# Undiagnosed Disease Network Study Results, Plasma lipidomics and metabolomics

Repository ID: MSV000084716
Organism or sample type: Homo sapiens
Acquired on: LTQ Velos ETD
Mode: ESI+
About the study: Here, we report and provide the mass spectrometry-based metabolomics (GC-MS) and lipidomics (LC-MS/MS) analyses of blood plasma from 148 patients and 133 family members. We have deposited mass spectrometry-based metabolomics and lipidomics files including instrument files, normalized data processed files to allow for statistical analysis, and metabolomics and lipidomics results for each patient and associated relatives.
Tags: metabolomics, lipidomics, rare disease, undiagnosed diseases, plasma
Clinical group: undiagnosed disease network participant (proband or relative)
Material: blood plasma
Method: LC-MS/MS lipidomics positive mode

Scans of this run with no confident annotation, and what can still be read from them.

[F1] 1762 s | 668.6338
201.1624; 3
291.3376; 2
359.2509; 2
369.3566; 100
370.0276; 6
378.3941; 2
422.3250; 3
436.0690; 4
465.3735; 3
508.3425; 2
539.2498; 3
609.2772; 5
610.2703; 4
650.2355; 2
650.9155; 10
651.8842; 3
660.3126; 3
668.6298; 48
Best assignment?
Best ion formula, uncertain: C45H82NO2+.

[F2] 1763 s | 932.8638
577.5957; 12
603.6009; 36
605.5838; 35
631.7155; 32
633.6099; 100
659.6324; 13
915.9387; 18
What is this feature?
The ion is C59H114NO6+. This scan alone may not settle the call.

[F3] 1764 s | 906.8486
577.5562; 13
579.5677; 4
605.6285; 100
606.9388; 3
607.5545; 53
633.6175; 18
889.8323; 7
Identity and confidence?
The ion is C57H112NO6+.

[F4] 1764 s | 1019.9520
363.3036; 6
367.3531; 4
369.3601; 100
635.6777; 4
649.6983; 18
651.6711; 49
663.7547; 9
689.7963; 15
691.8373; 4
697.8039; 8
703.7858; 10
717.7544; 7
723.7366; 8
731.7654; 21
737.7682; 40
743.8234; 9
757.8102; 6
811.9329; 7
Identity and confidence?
Best ion formula, uncertain: C72H123O2+. This scan alone may not settle the call. Much of the strong signal is not assigned to this ion.

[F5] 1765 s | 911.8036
95.0855; 1 C7H11+
109.1013; 1 C8H13+
265.2533; 2 C18H33O+
267.2688; 1 C18H35O+
577.5201; 2 C37H69O4+
599.5023; 3 C37H68NaO4+
605.5517; 18 C39H73O4+
606.5558; 6
607.5668; 9
608.5710; 3
627.5332; 18 C39H72NaO4+
628.5374; 7
629.5490; 9
630.5530; 3
633.5824; 3
655.5651; 3 C41H76NaO4+
656.5698; 1
911.8060; 100 C57H108NaO6+ (precursor)
Identity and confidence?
C57H108NaO6+; most likely C57H108O6 as [M+Na]+. No structure assigned. Likely class: Glycerolipids.

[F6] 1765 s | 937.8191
599.5544; 7
625.6071; 51
626.6292; 6
627.6047; 24 C41H80NaO2+
633.6564; 7 C43H85O2+
653.6292; 30
655.6057; 100 C44H79O3+
656.5746; 13
681.6704; 10
Annotation?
C59H110NaO6+; most likely C59H110O6 as [M+Na]+. No structure assigned. Likely class: Glycerolipids. This scan alone may not settle the call.

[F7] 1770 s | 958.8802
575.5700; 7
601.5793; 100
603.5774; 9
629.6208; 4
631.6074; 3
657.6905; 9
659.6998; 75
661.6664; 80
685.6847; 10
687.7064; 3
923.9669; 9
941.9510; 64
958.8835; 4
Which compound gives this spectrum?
Best ion formula, uncertain: C61H116NO6+.

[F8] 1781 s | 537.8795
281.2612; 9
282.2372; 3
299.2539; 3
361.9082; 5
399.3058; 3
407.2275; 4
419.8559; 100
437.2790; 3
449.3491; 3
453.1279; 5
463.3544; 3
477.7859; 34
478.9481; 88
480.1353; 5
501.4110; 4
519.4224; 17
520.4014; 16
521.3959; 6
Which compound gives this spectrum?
Reads as inorganic or metal-containing ion. This scan alone may not settle the call.

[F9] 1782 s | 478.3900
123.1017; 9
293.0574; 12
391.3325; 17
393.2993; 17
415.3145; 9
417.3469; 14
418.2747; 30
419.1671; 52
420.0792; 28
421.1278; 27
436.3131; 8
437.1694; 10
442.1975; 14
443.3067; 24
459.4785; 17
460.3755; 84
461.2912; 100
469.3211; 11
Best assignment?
Best ion formula, uncertain: C29H52NO4+. This scan alone may not settle the call.

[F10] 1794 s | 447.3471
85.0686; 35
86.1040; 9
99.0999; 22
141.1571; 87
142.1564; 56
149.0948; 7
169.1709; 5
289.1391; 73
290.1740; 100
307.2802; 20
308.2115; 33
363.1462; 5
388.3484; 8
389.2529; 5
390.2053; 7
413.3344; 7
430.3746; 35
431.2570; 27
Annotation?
Best ion formula, uncertain: C28H47O4+. Much of the strong signal is not assigned to this ion.

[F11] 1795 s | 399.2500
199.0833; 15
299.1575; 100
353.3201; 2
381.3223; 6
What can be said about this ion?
The ion is C18H40O7P+. This scan alone may not settle the call. Much of the strong signal is not assigned to this ion.

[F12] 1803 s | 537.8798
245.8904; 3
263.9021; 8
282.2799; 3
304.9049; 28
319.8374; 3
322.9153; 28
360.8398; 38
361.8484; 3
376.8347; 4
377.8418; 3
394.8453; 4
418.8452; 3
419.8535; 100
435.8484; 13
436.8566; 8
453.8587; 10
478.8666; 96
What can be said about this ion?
Reads as inorganic or metal-containing ion.

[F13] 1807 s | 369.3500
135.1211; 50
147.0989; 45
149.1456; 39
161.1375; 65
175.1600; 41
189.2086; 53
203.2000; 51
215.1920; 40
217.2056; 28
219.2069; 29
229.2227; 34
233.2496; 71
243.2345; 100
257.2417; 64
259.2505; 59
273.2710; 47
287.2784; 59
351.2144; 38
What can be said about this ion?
Best ion formula, uncertain: C27H45+. This scan alone may not settle the call. Much of the strong signal is not assigned to this ion.

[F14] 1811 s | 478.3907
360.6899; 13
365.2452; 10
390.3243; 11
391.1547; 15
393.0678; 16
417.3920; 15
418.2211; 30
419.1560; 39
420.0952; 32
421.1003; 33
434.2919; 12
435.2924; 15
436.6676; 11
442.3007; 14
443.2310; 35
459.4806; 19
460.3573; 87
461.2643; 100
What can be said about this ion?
Best ion formula, uncertain: C29H52NO4+. This scan alone may not settle the call.

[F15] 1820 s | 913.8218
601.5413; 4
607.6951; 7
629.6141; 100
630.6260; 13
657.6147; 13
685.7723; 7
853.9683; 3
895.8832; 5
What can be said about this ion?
The ion is C57H110NaO6+. This scan alone may not settle the call.
